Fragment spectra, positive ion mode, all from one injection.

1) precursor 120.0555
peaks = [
    (120.0557,0.543,"C6H6N3+ (precursor)"),
    (93.0447,0.208,"C5H5N2+ loss of HCN"),
    (79.0293,0.929,"C4H3N2+ loss of C2H3N"),
    (61.0483,0.044),
    (60.0448,1.000)
]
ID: Composition C6H6N3+; not identified further. Retention time: 4 s.

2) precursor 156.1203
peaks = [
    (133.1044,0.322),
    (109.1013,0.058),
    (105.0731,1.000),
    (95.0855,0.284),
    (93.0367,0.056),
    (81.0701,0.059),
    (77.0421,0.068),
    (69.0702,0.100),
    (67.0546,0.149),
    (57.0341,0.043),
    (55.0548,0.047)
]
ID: Unknown. Retention time: 5 s.

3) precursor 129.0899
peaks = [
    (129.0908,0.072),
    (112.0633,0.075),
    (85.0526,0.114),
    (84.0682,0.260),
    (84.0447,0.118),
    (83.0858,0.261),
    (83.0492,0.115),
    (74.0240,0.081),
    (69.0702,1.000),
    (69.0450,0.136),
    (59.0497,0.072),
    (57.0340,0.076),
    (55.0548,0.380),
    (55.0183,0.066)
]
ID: Losses from the precursor: CH3NO to 84.0682, C2H6O to 83.0492. Retention time: 7 s.

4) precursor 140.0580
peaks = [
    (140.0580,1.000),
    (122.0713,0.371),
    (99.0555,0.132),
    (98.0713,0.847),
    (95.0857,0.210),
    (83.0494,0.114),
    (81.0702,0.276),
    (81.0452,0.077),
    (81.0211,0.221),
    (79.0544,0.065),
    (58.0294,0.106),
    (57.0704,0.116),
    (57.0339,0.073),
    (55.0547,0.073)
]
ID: Not annotated. Retention time: 7 s.

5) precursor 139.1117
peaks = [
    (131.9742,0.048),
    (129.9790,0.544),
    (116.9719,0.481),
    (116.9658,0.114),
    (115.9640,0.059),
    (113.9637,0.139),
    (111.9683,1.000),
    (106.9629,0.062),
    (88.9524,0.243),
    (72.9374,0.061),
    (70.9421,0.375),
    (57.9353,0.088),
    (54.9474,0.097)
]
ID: Likely inorganic or metal-containing ion. Retention time: 8 s.

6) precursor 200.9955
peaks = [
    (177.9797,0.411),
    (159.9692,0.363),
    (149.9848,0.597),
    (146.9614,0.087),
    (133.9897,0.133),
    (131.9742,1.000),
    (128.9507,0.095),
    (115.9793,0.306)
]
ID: Likely inorganic or metal-containing ion. Retention time: 11 s.

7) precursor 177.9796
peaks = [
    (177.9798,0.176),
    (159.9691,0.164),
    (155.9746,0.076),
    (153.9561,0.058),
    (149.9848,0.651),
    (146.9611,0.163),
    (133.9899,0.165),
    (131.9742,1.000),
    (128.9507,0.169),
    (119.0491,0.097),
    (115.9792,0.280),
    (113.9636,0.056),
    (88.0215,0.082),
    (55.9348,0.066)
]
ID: Likely inorganic or metal-containing ion. Retention time: 13 s.

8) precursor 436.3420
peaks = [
    (167.0340,0.113,"C8H7O4+"),
    (149.0233,1.000,"C8H5O3+"),
    (90.9769,0.064),
    (71.0858,0.113,"C5H11+")
]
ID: Likely formula C26H42O4 ([M+NH4]+, ion C26H46NO4+). Retention time: 14 s.
Structure candidates for C26H42O4 [M+NH4]+, most likely first: Dinonyl phthalate, CCCCCCCCCOC(=O)c1ccccc1C(=O)OCCCCCCCCC (0.11); Octyl decyl phthalate, CCCCCCCCCCOC(=O)c1ccccc1C(=O)OCCCCCCCC (0.05); 1-O-heptyl 2-O-undecyl benzene-1,2-dicarboxylate, CCCCCCCCCCCOC(=O)c1ccccc1C(=O)OCCCCCCC (0.04); bis(2-ethylheptyl) benzene-1,2-dicarboxylate, CCCCCC(CC)COC(=O)c1ccccc1C(=O)OCC(CC)CCCCC (0.03); none of these (0.77)

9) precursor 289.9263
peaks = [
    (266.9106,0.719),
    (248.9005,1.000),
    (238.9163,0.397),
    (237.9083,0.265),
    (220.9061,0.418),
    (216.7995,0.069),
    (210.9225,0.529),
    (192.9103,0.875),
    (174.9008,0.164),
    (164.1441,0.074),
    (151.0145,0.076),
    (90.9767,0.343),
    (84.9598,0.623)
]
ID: Likely inorganic or metal-containing ion. Retention time: 14 s.

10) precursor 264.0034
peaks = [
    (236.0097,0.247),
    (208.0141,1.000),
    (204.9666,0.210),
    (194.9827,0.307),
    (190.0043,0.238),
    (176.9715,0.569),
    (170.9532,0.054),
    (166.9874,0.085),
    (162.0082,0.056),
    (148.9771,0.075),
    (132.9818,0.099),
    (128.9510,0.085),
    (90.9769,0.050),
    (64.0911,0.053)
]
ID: Likely inorganic or metal-containing ion. Retention time: 14 s.

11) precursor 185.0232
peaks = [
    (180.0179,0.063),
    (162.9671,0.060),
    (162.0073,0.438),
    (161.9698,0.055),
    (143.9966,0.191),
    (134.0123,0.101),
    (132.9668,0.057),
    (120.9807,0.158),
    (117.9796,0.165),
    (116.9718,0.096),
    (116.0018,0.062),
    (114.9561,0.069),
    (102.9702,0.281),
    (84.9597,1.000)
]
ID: Likely inorganic or metal-containing ion. Retention time: 15 s.

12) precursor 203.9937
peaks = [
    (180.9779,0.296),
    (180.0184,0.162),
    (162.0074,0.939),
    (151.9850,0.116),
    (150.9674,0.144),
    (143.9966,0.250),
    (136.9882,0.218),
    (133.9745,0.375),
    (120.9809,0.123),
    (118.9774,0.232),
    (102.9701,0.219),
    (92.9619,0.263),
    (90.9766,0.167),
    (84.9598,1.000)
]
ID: Likely inorganic or metal-containing ion. Retention time: 15 s.

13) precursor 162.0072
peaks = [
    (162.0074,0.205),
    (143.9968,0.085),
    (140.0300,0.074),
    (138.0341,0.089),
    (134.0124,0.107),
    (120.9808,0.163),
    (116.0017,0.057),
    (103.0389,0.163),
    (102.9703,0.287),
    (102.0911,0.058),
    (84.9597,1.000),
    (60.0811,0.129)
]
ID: Likely inorganic or metal-containing ion. Retention time: 16 s.

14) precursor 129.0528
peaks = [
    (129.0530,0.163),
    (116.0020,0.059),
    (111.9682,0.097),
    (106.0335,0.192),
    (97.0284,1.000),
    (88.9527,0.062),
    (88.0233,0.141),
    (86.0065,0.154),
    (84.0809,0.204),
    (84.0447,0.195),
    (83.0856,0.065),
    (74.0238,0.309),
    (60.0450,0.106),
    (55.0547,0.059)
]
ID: No confident match or formula. Retention time: 16 s.

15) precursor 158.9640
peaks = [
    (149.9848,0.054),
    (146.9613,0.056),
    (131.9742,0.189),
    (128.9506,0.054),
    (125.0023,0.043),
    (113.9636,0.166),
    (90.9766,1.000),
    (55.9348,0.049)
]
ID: Likely inorganic or metal-containing ion. Retention time: 16 s.

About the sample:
Instrument: Q Exactive
Run type: blank
Method: C18 Polar column, Q Exactive, LC-MS/MS
Project: NIST 1950 Serum SRM serial dilution analyzed with Feature Based Molecular Networking
MassIVE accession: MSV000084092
